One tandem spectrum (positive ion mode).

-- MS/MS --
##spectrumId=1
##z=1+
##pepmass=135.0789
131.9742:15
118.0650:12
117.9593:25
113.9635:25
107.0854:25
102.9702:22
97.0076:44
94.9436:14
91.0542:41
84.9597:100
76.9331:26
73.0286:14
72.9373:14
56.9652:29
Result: Best ion formula, uncertain: C9H11O+. Much of the strong signal is not assigned to this ion. Retention time: 0.0 min.

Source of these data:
Sample origin: Homo sapiens
Instrument: Q Exactive
Study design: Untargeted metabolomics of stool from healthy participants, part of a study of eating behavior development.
Run details: extract: ethanol-water (9:1); material: stool; clinical group: healthy; method: C18 RP-UHPLC, Q Exactive, positive mode
Dataset: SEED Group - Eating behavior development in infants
